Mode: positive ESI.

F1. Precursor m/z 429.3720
{(85.104,1);(97.099,1);(121.100,2) C9H13+;(135.084,1);(137.098,1);(139.078,1);(149.098,4);(161.099,1);(163.112,7) C11H15O+;(165.092,28) C10H13O2+;(166.096,2);(173.128,1);(175.111,1);(177.090,5);(179.107,3) C11H15O2+;(190.099,2);(191.108,6);(203.102,1);(205.123,5) C13H17O2+;(219.135,2);(233.153,3) C15H21O2+;(303.228,1);(317.246,1);(331.267,2);(371.328,1);(401.346,1);(411.363,1);(427.311,2);(427.358,1);(429.373,100) C29H49O2+ precursor}
Call: Composition C29H49O2+; not identified further. This scan alone may not settle the call. tR 12.6 min.

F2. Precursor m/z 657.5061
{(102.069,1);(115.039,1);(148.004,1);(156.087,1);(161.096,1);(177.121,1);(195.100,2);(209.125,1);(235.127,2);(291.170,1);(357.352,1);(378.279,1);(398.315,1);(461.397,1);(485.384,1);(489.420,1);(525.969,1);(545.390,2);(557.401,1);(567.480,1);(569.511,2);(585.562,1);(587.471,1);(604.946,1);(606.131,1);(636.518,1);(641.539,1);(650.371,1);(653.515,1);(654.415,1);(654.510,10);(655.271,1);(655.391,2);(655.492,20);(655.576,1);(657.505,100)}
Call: Ion formula probably C39H70NaO6+. This scan alone may not settle the call. tR 12.6 min.

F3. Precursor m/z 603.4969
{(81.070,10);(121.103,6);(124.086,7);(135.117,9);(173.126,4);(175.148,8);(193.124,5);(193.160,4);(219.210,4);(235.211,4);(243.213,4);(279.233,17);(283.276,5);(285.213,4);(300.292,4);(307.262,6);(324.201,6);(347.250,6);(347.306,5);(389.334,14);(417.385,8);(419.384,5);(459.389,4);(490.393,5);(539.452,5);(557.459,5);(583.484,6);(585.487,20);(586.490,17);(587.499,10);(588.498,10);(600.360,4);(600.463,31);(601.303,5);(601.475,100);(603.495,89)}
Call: Ion formula probably C38H67O5+. tR 12.6 min.

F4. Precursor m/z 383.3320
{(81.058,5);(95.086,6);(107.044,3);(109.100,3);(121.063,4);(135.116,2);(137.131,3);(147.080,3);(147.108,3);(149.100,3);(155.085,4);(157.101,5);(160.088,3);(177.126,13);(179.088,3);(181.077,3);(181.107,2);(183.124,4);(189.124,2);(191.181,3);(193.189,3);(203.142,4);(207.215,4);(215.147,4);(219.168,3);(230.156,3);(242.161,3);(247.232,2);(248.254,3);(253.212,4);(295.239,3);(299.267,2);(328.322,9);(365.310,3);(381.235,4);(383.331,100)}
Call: Ion formula probably C27H43O+. This scan alone may not settle the call. tR 12.6 min.

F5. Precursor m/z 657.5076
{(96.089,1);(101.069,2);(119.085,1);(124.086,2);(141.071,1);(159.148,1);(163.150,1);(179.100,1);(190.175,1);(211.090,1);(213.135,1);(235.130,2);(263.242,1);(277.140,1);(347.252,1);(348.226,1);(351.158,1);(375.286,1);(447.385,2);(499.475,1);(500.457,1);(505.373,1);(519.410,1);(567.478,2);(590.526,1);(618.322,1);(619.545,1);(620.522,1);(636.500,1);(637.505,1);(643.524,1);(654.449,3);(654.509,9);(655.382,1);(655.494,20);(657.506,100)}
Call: Ion formula probably C39H70NaO6+. This scan alone may not settle the call. tR 12.7 min.

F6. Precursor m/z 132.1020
{(86.096,70) C5H12N+ (CH2O2 lost);(87.096,6);(88.007,11);(115.964,3);(132.102,100) C6H14NO2+ precursor}
Call: Tentatively Leucine, CC(C)CC(N)C(=O)O or a related isomer (C6H13NO2, [M+H]+). Likely class: Carboxylic acids and derivatives. tR 12.7 min.
Possible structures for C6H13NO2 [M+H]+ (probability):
  Leucine, CC(C)CC(N)C(=O)O (0.64)
  Isoleucine, CCC(C)C(N)C(=O)O (0.05)
  other (0.31)

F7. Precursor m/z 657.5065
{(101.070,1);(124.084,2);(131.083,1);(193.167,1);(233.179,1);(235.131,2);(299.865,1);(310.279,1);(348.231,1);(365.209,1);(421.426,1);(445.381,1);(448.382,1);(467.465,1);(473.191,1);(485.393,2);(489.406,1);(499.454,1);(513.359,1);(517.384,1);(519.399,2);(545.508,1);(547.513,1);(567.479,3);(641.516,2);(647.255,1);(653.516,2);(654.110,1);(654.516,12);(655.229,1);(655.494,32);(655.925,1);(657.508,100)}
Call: Ion formula probably C39H70NaO6+. This scan alone may not settle the call. tR 12.7 min.

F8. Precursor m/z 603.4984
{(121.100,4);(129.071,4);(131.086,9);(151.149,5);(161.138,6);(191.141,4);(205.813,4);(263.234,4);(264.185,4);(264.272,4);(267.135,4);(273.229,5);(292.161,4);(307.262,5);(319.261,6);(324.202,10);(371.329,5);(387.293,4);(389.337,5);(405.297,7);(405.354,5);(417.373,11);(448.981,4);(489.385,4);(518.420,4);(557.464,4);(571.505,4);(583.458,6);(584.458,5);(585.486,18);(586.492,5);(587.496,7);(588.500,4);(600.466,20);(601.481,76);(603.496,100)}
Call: Composition C38H67O5+; not identified further. tR 12.7 min.

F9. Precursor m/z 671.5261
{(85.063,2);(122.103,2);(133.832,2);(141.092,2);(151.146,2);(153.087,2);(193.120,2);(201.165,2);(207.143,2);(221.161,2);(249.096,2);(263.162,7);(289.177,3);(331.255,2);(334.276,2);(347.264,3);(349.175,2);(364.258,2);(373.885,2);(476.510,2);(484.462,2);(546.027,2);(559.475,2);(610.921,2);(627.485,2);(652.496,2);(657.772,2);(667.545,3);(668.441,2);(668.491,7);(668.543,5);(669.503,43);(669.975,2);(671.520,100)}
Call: Ion formula probably C42H71O6+. This scan alone may not settle the call. tR 12.7 min.

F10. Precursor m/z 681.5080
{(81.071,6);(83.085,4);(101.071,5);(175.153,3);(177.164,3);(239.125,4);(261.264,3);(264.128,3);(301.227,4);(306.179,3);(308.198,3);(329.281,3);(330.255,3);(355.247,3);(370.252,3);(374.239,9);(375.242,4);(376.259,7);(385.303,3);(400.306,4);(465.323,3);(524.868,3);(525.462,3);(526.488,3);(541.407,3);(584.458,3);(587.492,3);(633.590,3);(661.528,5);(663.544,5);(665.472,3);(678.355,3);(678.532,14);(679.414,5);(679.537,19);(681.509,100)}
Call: Small ions: 101.071 C4H9N2O+, 83.085 C6H11+, 81.071 C6H9+. tR 12.8 min.

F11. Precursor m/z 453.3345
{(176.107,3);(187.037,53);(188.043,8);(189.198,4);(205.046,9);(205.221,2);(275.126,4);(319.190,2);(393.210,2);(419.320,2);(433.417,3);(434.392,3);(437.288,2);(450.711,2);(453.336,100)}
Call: Ion formula probably C30H45O3+. This scan alone may not settle the call. tR 12.8 min.

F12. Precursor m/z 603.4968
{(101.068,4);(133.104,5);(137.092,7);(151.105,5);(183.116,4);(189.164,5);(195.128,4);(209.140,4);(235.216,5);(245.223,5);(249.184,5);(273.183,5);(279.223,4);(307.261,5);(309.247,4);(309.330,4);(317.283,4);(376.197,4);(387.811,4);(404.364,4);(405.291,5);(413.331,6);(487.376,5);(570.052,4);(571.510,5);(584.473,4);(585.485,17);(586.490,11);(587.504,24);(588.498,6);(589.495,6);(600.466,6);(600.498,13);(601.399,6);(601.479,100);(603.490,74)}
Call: Precursor loses H2O to 585.485. Ranked ion formulas (unconfirmed): C36H68NaO5+ (55% of fragment height). tR 12.8 min.

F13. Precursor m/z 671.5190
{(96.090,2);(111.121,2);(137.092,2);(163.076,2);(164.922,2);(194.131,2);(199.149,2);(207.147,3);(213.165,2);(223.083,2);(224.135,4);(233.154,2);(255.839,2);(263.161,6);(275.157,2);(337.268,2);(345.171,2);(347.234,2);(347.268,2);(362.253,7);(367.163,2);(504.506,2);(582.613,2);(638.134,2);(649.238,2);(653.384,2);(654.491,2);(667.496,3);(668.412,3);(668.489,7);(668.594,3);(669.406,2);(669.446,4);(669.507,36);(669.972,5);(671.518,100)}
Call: Ranked ion formulas (unconfirmed): C37H71N2O8+ (47% of fragment height). tR 12.8 min.

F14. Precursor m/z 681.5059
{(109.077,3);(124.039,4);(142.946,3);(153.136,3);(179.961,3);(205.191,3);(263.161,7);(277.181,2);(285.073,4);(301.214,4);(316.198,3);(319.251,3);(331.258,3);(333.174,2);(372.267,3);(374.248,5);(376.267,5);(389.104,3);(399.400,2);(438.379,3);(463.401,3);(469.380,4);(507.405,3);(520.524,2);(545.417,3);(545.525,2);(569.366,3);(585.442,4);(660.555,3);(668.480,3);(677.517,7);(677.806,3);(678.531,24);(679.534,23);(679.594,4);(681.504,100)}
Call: Ion formula probably C36H74O9P+. Another ion of the same compound would help confirm this. tR 12.8 min.

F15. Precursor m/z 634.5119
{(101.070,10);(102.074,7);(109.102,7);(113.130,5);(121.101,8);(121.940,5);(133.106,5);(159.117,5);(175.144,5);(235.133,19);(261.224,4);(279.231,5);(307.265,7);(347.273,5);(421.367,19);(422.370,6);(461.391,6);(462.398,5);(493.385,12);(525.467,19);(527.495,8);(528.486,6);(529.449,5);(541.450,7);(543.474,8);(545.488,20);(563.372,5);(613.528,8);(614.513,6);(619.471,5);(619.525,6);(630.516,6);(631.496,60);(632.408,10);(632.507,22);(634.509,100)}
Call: Small ions: 159.117 C12H15+, 109.102 C8H13+. tR 12.9 min.

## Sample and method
Organism: Mus musculus
Mass spectrometer: maXis
Preparation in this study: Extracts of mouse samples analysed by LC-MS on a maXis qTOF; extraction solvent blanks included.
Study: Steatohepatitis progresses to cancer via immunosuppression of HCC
